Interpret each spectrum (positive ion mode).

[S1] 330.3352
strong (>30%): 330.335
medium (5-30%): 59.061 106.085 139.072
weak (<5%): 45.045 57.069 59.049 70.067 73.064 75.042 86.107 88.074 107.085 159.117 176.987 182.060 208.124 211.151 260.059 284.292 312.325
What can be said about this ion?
Ion formula probably C20H44NO2+. It comes off at 0.3 min.

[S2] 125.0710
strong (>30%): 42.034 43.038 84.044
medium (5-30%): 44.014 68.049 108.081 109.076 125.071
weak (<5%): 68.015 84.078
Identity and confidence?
Ion formula probably C6H9N2O+. A better scan would help confirm this. (p = 0.89). It comes off at 0.3 min.
Peaks:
- 42.034: C2H4N+ loss of C4H5NO
- 44.014: CH2NO+ loss of C5H7N
- 68.049: C4H6N+ loss of C2H3NO
- 84.044: C4H6NO+ loss of C2H3N
- 125.071: C6H9N2O+ precursor

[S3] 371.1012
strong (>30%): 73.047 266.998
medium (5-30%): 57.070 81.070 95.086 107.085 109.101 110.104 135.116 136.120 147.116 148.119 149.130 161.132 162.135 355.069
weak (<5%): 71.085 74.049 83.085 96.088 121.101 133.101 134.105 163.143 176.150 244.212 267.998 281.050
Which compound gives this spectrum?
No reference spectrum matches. Formula: undetermined. By mass alone: 109.101 C8H13+, 95.086 C7H11+, 81.070 C6H9+, 57.070 C4H9+. It comes off at 0.9 min.

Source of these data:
Organism or sample type: Homo sapiens
Mass spectrometer: 6545 Q-TOF LC/MS
Title: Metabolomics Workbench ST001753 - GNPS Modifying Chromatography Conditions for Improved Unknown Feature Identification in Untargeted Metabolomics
Keywords: GNPS
